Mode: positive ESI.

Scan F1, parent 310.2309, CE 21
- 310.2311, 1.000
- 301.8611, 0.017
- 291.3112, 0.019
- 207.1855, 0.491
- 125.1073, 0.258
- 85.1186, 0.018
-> Tentatively N,N'-dicyclohexylthiomorpholine-4-carboximidamide, C1CCC(N=C(NC2CCCCC2)N2CCSCC2)CC1 (C17H31N3S, [M+H]+). This scan alone may not settle the call. (p = 0.52). RT = 9.6 min.
Assigned peaks: 310.2311 C17H32N3S+ precursor | 207.1855 C13H23N2+ | 125.1073 C7H13N2+
Candidates for C17H31N3S [M+H]+, with the chance of each: N,N'-dicyclohexylthiomorpholine-4-carboximidamide, C1CCC(N=C(NC2CCCCC2)N2CCSCC2)CC1 (0.52) | none of these (0.48)

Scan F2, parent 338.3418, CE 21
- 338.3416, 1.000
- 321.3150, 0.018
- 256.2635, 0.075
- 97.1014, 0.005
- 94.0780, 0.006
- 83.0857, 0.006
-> Likely formula C22H43NO ([M+H]+, ion C22H44NO+). (p = 0.75). RT = 9.6 min.
Assigned peaks: 338.3416 C22H44NO+ precursor | 321.3150 C22H41O+ (loss of NH3) | 256.2635 C16H34NO+ (loss of C6H10) | 97.1014 C7H13+ | 83.0857 C6H11+
Candidates for C22H43NO [M+H]+, with the chance of each: N-cyclohexylhexadecanamide, CCCCCCCCCCCCCCCC(=O)NC1CCCCC1 (0.11) | none of these (0.89)

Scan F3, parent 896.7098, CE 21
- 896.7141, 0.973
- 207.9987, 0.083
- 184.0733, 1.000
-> Probably PC 44:3, C52H98NO8P, as [M+H]+. (p = 0.82). RT = 9.6 min.
Assigned peaks: 896.7141 C52H99NO8P+ precursor | 184.0733 C5H15NO4P+

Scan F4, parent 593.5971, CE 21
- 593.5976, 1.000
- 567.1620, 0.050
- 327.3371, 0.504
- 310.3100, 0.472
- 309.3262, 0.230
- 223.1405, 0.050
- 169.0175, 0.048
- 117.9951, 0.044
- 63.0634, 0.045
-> Tentatively CCCCCCCCCCCCCCCCCC(=O)NCCNC(=O)CCCCCCCCCCCCCCCCC or a related isomer (C38H76N2O2, [M+H]+). (p = 0.54). RT = 9.7 min.
Assigned peaks: 593.5976 C38H77N2O2+ precursor | 327.3371 C20H43N2O+ | 310.3100 C20H40NO+ | 309.3262 C20H41N2+
Candidates for C38H76N2O2 [M+H]+, with the chance of each: CCCCCCCCCCCCCCCCCC(=O)NCCNC(=O)CCCCCCCCCCCCCCCCC (0.54) | none of these (0.46)

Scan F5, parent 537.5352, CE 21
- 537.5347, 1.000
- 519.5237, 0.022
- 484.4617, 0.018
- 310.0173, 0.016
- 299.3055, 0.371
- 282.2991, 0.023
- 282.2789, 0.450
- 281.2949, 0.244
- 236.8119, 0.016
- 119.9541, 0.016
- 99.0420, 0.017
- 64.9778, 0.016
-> [M+H]+ of C34H68N2O2; probably N-[2-(hexadecanoylamino)ethyl]hexadecanamide, CCCCCCCCCCCCCCCC(=O)NCCNC(=O)CCCCCCCCCCCCCCC or a near isomer. (p = 0.71). RT = 9.7 min.
Assigned peaks: 537.5347 C34H69N2O2+ precursor | 519.5237 C34H67N2O+ (loss of H2O) | 299.3055 C18H39N2O+ | 282.2789 C18H36NO+ | 281.2949 C18H37N2+
Candidates for C34H68N2O2 [M+H]+, with the chance of each: N-[2-(hexadecanoylamino)ethyl]hexadecanamide, CCCCCCCCCCCCCCCC(=O)NCCNC(=O)CCCCCCCCCCCCCCC (0.71) | 2-hexyl-N-[2-(2-hexyldecanoylamino)ethyl]decanamide, CCCCCCCCC(CCCCCC)C(=O)NCCNC(=O)C(CCCCCC)CCCCCCCC (0.04) | none of these (0.25)

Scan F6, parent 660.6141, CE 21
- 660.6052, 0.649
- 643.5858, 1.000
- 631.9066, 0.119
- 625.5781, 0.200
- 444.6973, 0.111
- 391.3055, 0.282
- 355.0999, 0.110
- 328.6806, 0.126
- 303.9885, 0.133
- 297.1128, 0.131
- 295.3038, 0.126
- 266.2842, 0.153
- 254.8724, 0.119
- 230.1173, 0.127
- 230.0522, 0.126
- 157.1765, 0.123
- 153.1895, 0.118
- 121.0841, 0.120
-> Precursor loses H2O + NH3 to 625.5781. Tentative formulas, best first: C39H82NO6+ (49% of fragment height). Top candidate: [M+NH4]+ of C39H78O6. Under C39H82NO6+: peaks explained: 643.5858 C39H79O6+, 625.5781 C39H77O5+, 391.3055 C21H43O6+, 266.2842 C18H36N+. RT = 9.6 min

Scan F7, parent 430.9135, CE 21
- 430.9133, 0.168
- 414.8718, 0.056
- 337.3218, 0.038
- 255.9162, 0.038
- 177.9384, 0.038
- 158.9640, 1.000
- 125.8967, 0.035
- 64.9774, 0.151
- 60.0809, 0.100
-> Likely inorganic or metal-containing ion. This scan alone may not settle the call. (p = 0.78) The spectrum may be mixed. RT = 9.7 min

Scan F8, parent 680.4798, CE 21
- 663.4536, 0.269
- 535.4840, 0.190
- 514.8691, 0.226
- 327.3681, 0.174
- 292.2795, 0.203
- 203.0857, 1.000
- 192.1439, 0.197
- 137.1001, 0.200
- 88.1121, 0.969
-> Ion formula probably C42H67NO4P+. This scan alone may not settle the call. (p = 0.72). RT = 9.6 min.
Assigned peaks: 663.4536 C42H64O4P+ (loss of NH3) | 203.0857 C16H11+

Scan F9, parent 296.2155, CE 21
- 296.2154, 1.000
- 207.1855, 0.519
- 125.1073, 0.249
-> Tentative formulas, best first: C16H30N3S+ (84% of fragment height). Top candidate: [M+H]+ of C16H29N3S. Under C16H30N3S+: main product ions: 207.1855 C13H23N2+, 125.1073 C7H13N2+. RT = 9.6 min

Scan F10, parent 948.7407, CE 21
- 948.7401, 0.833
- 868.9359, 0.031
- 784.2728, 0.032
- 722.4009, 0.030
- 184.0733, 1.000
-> Likely formula C56H102NO8P ([M+H]+, ion C56H103NO8P+). (p = 0.74). RT = 9.7 min.
Assigned peaks: 948.7401 C56H103NO8P+ precursor | 184.0733 C5H15NO4P+

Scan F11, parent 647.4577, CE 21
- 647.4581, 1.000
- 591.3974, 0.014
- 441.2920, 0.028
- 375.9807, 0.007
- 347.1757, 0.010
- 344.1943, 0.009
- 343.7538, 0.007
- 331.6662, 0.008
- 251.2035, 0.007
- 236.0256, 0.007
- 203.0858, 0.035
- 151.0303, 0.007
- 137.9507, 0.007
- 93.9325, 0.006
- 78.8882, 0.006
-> Tentatively Irgafos 168, CC(C)(C)c1ccc(OP(Oc2ccc(C(C)(C)C)cc2C(C)(C)C)Oc2ccc(C(C)(C)C)cc2C(C)(C)C)c(C(C)(C)C)c1 (C42H63O3P, [M+H]+). This scan alone may not settle the call. (p = 0.53). RT = 9.6 min.
Assigned peaks: 647.4581 C42H64O3P+ precursor | 591.3974 C38H56O3P+ (loss of C4H8) | 203.0858 C16H11+
Candidates for C42H63O3P [M+H]+, with the chance of each: Irgafos 168, CC(C)(C)c1ccc(OP(Oc2ccc(C(C)(C)C)cc2C(C)(C)C)Oc2ccc(C(C)(C)C)cc2C(C)(C)C)c(C(C)(C)C)c1 (0.53) | none of these (0.47)

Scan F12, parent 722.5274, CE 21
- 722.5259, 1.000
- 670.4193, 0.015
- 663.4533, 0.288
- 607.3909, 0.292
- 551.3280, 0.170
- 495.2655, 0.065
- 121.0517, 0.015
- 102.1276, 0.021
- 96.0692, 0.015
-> Precursor loses C3H9N to 663.4533. Tentative formulas, best first: C45H73NO4P+ (89% of fragment height). RT = 9.6 min

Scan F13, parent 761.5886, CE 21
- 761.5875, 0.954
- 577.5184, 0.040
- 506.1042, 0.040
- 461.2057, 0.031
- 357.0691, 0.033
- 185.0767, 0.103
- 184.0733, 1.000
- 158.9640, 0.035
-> Probably PC 34:1, C42H82NO8P, as [M+H]+. The selected precursor is its M+1 isotope peak. (p = 0.87). RT = 9.6 min

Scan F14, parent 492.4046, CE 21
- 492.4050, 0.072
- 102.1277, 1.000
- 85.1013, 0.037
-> Tentatively CCCCCCNC(=O)CCC(C)C1CCC2C3C(O)CC4CC(O)CCC4(C)C3CC(O)C12C (C30H53NO4, [M+H]+). (p = 0.51). RT = 9.7 min.
Assigned peaks: 492.4050 C30H54NO4+ precursor | 102.1277 C6H16N+
Candidates for C30H53NO4 [M+H]+, with the chance of each: CCCCCCNC(=O)CCC(C)C1CCC2C3C(O)CC4CC(O)CCC4(C)C3CC(O)C12C (0.51) | CCCCCCNC(=O)CCC(C)C1CCC2C3C(O)C(O)C4CC(O)CCC4(C)C3CCC12C (in silico) (0.04) | none of these (0.45)

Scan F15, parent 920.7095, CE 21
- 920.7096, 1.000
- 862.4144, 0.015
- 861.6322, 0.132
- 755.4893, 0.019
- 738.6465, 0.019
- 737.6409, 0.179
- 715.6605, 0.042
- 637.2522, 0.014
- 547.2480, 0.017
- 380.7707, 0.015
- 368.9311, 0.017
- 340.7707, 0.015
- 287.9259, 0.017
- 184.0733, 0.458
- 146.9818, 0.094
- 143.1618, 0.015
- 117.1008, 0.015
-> Ion formula probably C52H100NNaO8P+. (p = 0.82). RT = 9.6 min.
Assigned peaks: 920.7096 C52H100NNaO8P+ precursor | 861.6322 C49H91NaO8P+ (loss of C3H9N) | 715.6605 C47H87O4+ | 146.9818 C2H5NaO4P+

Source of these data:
Organism: Homo sapiens; human cytomegalovirus
Instrument: Thermo Orbitrap Exploris 240
This injection: method: positive mode, reversed phase C18; treatment: HCMV infection with phosphonoacetic acid; dose: 100 ug/mL; strain: primary human foreskin fibroblasts (HFF); material: cultured primary fibroblast cells; time: 72 hours post infection
Dataset: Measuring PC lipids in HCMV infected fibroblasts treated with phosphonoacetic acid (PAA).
